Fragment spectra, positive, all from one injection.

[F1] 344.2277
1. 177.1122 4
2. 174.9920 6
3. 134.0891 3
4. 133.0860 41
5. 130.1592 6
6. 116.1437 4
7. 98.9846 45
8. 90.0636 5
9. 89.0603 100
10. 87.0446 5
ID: Small ions: 130.1592 C8H20N+, 89.0603 C4H9O2+. No formula scored well. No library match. Observed at 4052 s.

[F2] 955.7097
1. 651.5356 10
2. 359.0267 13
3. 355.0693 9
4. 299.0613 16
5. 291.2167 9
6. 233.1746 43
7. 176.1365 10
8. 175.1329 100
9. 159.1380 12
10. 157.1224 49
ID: No formula scored well. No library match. Observed at 4052 s.

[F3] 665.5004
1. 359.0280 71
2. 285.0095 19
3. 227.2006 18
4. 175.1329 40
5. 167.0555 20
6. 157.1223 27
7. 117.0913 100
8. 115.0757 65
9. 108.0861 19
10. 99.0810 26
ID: Small ions: 117.0913 C6H13O2+, 115.0757 C6H11O2+, 99.0810 C6H11O+. No formula scored well. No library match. Observed at 4052 s.

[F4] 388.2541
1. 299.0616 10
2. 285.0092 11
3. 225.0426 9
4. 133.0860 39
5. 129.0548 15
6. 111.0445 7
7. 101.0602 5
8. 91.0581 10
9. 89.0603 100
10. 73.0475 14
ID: Small ions: 129.0548 C6H9O3+, 111.0445 C6H7O2+, 101.0602 C5H9O2+, 89.0603 C4H9O2+. No formula scored well. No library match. Observed at 4050 s.

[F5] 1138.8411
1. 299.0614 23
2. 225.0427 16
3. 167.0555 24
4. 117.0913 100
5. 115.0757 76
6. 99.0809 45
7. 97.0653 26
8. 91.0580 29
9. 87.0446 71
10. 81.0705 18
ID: Small ions: 117.0913 C6H13O2+, 115.0757 C6H11O2+, 99.0809 C6H11O+, 97.0653 C6H9O+, 87.0446 C4H7O2+, 81.0705 C6H9+. No formula scored well. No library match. Observed at 4050 s.

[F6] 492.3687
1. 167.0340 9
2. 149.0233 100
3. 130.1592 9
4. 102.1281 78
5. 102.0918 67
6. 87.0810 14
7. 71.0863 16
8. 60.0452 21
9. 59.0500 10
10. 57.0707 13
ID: Small ions: 130.1592 C8H20N+, 102.1281 C6H16N+, 102.0918 C5H12NO+, 87.0810 C5H11O+, 71.0863 C5H11+, 60.0452 C2H6NO+, 59.0500 C3H7O+, 57.0707 C4H9+. No formula scored well. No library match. Observed at 4048 s.

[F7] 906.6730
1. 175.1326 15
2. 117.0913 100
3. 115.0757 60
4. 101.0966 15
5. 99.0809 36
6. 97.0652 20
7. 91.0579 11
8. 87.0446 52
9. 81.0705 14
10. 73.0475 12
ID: Small ions: 117.0913 C6H13O2+, 115.0757 C6H11O2+, 101.0966 C6H13O+, 99.0809 C6H11O+, 97.0652 C6H9O+, 87.0446 C4H7O2+, 81.0705 C6H9+. No formula scored well. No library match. Observed at 4050 s.

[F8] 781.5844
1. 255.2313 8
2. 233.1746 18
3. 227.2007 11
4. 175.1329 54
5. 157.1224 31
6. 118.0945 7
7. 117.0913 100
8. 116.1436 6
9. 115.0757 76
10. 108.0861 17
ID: Small ions: 117.0913 C6H13O2+, 116.1436 C7H18N+, 115.0757 C6H11O2+. No formula scored well. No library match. Observed at 4053 s.

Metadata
Species: Theonella swinhoei
MS platform: Q Exactive
Preparation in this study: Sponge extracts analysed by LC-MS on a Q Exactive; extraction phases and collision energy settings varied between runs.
Dataset: Theonella swinhoei (white chemotype)
